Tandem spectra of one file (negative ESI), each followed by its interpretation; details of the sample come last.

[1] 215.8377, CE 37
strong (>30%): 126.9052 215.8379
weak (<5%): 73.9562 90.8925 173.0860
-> Reads as inorganic or metal-containing ion. Observed at 6.0 min.

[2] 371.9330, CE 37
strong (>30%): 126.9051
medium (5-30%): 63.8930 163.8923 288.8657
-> Reads as inorganic or metal-containing ion. Observed at 6.0 min.

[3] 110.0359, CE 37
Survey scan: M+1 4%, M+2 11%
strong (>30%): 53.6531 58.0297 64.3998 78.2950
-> Composition C4H4N3O-; not identified further. This ion alone may not settle the call. Much of the strong signal is not assigned to this ion. Observed at 6.1 min.

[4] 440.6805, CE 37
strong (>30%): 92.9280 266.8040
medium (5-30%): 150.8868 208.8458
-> Reads as inorganic or metal-containing ion. Observed at 6.8 min.

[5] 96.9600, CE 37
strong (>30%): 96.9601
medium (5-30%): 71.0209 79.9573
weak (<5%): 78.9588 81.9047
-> Reads as inorganic or metal-containing ion. Observed at 6.2 min.

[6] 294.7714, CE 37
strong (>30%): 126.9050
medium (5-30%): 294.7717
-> Reads as inorganic or metal-containing ion. Observed at 6.3 min.

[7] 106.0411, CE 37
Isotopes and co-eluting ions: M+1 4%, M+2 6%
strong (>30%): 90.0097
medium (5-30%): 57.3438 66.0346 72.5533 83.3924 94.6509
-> Composition C5H4N3-; not identified further. Possibly formed in the source. Observed at 6.0 min.
Peak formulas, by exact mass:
- 90.0097 = C4N3- (loss of CH4)
- 66.0346 = C4H4N- (loss of CN2)

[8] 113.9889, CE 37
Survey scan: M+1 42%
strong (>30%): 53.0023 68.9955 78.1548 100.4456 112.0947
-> Composition C2F3O2-; not identified further. The selected precursor is its M+1 isotope peak. Observed at 6.2 min.

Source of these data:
Species: Mus musculus
MS platform: Thermo Q Exactive Plus Orbitrap
Run details: material: primary hepatocytes; genotype: GLS2 knockout; treatment: 5 mM glutamine resupply after glutamine-free medium; time: 60 min after glutamine; chromatography: Other; HILICpak VT50 2D column (150 mm x 2.0 mm, 5 µm particle size, Shodex, Japan)
Study: GLS2KO vs WT mouse hepatocytes
